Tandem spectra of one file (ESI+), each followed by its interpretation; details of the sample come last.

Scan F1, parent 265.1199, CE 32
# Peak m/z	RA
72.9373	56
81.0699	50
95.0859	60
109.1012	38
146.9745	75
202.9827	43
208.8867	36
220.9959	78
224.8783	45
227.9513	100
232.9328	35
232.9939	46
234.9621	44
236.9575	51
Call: By mass alone: 109.1012 C8H13+, 95.0859 C7H11+, 81.0699 C6H9+. The spectrum may be mixed. RT 883 s.

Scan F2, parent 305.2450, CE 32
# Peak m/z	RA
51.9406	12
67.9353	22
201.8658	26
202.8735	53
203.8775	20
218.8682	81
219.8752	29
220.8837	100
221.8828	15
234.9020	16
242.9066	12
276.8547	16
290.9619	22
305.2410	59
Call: Composition C18H34NaO2+; not identified further. This ion alone may not settle the call. Some main peaks are unassigned, so the spectrum may be mixed. The spectrum may be mixed. RT 883 s.

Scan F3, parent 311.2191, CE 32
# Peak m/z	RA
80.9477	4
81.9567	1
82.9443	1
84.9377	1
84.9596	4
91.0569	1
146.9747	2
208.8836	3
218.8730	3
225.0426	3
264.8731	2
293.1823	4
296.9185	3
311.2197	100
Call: Tentative composition C16H32NaO4+. A better scan would help confirm this. RT 883 s.

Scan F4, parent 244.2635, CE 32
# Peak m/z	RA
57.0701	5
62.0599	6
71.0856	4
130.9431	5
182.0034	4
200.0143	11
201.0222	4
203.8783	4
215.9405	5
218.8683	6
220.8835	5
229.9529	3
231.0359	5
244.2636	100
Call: Main product ions: 62.0599 C2H8NO+, 57.0701 C4H9+. C15H34NO+; most likely C15H33NO as [M+H]+. No structure assigned. RT 883 s.

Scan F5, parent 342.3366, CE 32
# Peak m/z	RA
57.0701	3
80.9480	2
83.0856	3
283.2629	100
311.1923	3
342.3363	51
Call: Tentatively hexadecanoylcholine, CCCCCCCCCCCCCCCC(=O)OCC[N+](C)(C)C or a related isomer (C21H44NO2, [M]+). Likely class: Organonitrogen compounds. Confidence 0.52. RT 883 s.
Structure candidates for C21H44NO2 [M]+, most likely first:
hexadecanoylcholine, CCCCCCCCCCCCCCCC(=O)OCC[N+](C)(C)C 0.41
none of these 0.59

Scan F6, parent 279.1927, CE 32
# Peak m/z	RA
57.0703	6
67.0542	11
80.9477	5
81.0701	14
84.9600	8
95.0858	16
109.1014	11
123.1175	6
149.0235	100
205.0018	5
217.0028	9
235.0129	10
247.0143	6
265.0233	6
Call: Composition C15H28NaO3+; not identified further. This ion alone may not settle the call. The spectrum may be mixed. RT 884 s.

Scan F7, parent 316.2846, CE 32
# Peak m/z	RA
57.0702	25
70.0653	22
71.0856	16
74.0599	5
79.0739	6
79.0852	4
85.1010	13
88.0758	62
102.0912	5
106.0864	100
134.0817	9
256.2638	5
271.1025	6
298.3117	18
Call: C18H38NO3+; most likely C18H37NO3 as [M+H]+. No structure assigned. Confidence 0.70. The spectrum may be mixed. RT 884 s.
Structure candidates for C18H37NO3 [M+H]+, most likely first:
N,N-bis(2-hydroxyethyl)tetradecanamide, CCCCCCCCCCCCCC(=O)N(CCO)CCO 0.25
none of these 0.75

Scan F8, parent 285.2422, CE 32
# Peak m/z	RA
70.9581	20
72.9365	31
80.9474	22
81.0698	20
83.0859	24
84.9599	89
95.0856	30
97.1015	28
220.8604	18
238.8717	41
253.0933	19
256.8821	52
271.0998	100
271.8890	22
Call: Composition C17H33O3+; not identified further. A better scan would help confirm this. Some main peaks are unassigned, so the spectrum may be mixed. RT 884 s.

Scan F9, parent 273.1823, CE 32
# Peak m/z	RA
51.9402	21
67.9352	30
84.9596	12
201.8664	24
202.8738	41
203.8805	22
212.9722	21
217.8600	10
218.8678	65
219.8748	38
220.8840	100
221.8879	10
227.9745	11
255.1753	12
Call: Reads as inorganic or metal-containing ion. Confidence 0.80. The spectrum may be mixed. RT 884 s.

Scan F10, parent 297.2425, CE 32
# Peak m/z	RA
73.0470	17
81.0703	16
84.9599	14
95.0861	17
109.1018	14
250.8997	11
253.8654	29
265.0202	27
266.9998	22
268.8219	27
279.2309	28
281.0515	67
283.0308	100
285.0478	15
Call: Fragments: 109.1018 C8H13+, 95.0861 C7H11+, 81.0703 C6H9+. Tentative composition C18H33O3+. Some main peaks are unassigned, so the spectrum may be mixed. The spectrum may be mixed. RT 884 s.

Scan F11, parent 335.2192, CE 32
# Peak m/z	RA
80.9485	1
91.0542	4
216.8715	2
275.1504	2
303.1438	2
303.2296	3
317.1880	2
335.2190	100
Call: Tentative composition C20H31O4+. The spectrum may be mixed. RT 884 s.

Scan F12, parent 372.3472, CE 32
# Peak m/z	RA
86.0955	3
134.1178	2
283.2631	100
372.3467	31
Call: Likely 2-hexadecanoyloxyethyl-(2-hydroxyethyl)-dimethylazanium, CCCCCCCCCCCCCCCC(=O)OCC[N+](C)(C)CCO or a close isomer (C22H46NO3, [M]+). Confidence 0.72. RT 884 s.
Structure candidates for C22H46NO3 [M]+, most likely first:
2-hexadecanoyloxyethyl-(2-hydroxyethyl)-dimethylazanium, CCCCCCCCCCCCCCCC(=O)OCC[N+](C)(C)CCO 0.72
none of these 0.28

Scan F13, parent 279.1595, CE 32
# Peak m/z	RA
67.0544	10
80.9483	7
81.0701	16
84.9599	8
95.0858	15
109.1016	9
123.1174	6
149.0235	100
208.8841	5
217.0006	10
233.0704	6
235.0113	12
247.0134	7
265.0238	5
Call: Tentatively Dibutyl phthalate, CCCCOC(=O)c1ccccc1C(=O)OCCCC or a related isomer (C16H22O4, [M+H]+). Confidence 0.56. The spectrum may be mixed. RT 885 s.
Structure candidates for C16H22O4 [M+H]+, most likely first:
Dibutyl phthalate, CCCCOC(=O)c1ccccc1C(=O)OCCCC 0.10
Diisobutyl phthalate, CC(C)COC(=O)c1ccccc1C(=O)OCC(C)C 0.04
none of these 0.86

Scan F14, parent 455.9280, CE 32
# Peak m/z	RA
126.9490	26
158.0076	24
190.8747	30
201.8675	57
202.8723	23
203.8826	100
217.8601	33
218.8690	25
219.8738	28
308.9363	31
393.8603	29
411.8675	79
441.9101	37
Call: Reads as inorganic or metal-containing ion. Confidence 0.80. RT 885 s.

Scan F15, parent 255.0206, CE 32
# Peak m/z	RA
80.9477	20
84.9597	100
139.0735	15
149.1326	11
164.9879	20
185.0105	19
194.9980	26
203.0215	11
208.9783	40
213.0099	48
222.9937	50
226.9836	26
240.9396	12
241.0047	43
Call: Probably not a sample metabolite as such: calcium adduct ion, CaC6H15O6S+. Confidence 0.57. The spectrum may be mixed. RT 885 s.

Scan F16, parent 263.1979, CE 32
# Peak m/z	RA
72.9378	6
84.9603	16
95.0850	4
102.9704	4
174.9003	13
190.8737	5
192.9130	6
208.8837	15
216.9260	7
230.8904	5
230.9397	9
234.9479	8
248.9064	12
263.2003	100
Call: Reads as inorganic or metal-containing ion. Confidence 0.80. RT 885 s.

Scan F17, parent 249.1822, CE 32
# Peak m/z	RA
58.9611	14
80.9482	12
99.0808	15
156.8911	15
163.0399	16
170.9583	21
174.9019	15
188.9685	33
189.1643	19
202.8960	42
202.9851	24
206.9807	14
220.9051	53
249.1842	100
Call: Reads as inorganic or metal-containing ion. Confidence 0.80. The spectrum may be mixed. RT 885 s.

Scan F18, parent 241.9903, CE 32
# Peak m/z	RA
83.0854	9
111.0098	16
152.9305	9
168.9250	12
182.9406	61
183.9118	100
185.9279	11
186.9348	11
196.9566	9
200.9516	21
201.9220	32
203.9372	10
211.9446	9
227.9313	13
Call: Reads as inorganic or metal-containing ion. Confidence 0.80. The spectrum may be mixed. RT 885 s.

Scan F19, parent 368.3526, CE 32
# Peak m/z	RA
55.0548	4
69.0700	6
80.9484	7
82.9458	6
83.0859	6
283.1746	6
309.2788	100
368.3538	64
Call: Tentatively the lipid FA 18:1 ester of choline (C23H46NO2, [M]+). Confidence 0.62. RT 885 s.

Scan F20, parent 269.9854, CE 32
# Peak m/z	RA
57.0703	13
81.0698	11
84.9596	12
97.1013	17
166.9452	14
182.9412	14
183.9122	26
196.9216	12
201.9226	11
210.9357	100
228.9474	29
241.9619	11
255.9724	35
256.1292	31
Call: Reads as inorganic or metal-containing ion. Confidence 0.80. RT 885 s.

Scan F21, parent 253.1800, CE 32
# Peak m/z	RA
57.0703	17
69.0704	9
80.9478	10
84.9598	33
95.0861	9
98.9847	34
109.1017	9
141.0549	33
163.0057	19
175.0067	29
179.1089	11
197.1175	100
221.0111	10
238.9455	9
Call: Assigned ions: 197.1175 C11H17O3+, 141.0549 C7H9O3+, 109.1017 C8H13+, 57.0703 C4H9+. Tentative composition C15H25O3+. Confidence 0.61. The spectrum may be mixed. RT 886 s.

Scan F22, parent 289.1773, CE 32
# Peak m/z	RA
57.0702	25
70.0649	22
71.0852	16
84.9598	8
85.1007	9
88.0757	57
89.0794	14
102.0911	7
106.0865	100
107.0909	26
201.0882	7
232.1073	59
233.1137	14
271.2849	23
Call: By mass alone: 106.0865 C4H12NO2+, 88.0757 C4H10NO+, 57.0702 C4H9+. The spectrum may be mixed. RT 886 s.

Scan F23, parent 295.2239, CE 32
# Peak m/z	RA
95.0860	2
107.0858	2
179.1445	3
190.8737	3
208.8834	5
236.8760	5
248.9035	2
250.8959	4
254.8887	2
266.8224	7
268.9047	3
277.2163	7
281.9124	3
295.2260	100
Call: By mass alone: 95.0860 C7H11+. RT 886 s.

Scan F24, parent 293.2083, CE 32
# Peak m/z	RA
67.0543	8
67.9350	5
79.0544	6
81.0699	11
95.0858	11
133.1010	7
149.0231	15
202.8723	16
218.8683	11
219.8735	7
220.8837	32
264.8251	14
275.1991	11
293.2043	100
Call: Reads as inorganic or metal-containing ion. A better scan would help confirm this. Confidence 0.78. RT 887 s.

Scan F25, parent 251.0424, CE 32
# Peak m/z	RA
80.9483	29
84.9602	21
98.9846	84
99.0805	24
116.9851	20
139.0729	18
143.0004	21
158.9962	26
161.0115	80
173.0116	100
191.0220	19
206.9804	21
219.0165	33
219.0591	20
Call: Reads as metal adduct ion. Confidence 0.53. The spectrum may be mixed. RT 887 s.

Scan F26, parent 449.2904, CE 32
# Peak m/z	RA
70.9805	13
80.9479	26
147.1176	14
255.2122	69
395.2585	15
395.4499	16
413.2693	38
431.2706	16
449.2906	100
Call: Tentative composition C26H41O6+. A better scan would help confirm this. RT 887 s.

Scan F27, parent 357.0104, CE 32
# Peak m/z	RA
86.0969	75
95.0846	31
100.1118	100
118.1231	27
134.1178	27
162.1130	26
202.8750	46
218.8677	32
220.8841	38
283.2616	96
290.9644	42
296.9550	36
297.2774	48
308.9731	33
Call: Reads as inorganic or metal-containing ion. A better scan would help confirm this. Confidence 0.78. RT 887 s.

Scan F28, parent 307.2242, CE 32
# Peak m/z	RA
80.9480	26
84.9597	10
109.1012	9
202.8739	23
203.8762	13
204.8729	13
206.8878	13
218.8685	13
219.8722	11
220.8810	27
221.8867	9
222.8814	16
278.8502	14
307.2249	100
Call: Tentative composition C17H32NaO3+. This ion alone may not settle the call. Some main peaks are unassigned, so the spectrum may be mixed. RT 887 s.

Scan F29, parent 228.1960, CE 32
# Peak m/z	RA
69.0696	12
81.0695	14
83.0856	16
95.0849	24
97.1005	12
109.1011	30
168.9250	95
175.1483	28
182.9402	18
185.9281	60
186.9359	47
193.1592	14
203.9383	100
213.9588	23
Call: Tentative composition C13H26NO2+. This spectrum alone may not be enough to confirm it. The spectrum may be mixed. RT 887 s.

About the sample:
Species: Homo sapiens
Acquired on: Thermo Q Exactive HF-X Orbitrap
Material: NIST SRM 1950 blood plasma
Run type: standard
Sample: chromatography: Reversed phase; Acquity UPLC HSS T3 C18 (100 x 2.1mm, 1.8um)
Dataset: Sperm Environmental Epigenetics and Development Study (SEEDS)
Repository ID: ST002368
